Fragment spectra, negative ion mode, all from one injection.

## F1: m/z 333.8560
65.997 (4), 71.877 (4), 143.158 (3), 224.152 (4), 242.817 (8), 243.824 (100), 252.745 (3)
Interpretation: Reads as inorganic or metal-containing ion. This scan alone may not settle the call. Confidence 0.78. Retention time: 597 s. Energy setting: 21.5.

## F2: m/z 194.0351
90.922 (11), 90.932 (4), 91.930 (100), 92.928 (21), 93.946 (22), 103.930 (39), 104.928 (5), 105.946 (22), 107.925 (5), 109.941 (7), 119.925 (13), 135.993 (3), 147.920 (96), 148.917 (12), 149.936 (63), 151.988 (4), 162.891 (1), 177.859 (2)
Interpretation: Reads as inorganic or metal-containing ion. Confidence 0.80. The spectrum may be mixed. Retention time: 597 s. Energy setting: 21.5.

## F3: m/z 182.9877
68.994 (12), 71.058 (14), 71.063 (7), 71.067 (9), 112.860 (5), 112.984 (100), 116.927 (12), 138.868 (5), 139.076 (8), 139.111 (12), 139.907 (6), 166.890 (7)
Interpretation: Reads as inorganic or metal-containing ion. Confidence 0.80. Retention time: 597 s. Energy setting: 21.5.

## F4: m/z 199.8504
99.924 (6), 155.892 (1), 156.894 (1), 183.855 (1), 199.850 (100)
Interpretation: Reads as inorganic or metal-containing ion. Confidence 0.80. Retention time: 598 s. Energy setting: 21.5.

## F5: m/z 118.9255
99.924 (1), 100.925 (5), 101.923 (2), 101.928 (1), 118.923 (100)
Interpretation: Reads as inorganic or metal-containing ion. Confidence 0.80. Retention time: 598 s. Energy setting: 21.5.

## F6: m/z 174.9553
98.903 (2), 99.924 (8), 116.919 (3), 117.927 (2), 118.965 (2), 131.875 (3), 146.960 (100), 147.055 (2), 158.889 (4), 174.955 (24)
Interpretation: Reads as inorganic or metal-containing ion. Confidence 0.80. Retention time: 598 s. Energy setting: 21.5.

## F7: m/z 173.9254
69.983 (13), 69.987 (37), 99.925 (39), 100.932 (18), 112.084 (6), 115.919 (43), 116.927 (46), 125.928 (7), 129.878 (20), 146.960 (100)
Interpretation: Reads as inorganic or metal-containing ion. Confidence 0.80. Retention time: 598 s. Energy setting: 21.5.

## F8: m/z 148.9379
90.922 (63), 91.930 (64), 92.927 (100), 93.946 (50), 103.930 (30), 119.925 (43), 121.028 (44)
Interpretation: Reads as inorganic or metal-containing ion. Confidence 0.80. The spectrum may be mixed. Retention time: 599 s. Energy setting: 21.5.

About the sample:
Species: Solanum lycopersicum
Acquired on: Thermo Q Exactive Plus Orbitrap
Preparation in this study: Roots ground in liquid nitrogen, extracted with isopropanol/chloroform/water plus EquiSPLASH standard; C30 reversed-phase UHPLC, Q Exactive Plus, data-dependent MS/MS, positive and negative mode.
Sample: method: C30 reversed phase, negative mode; treatment: control (no waterlogging); strain: Moneymaker; material: roots; extract: isopropanol/chloroform/methanol lipid extraction
Study: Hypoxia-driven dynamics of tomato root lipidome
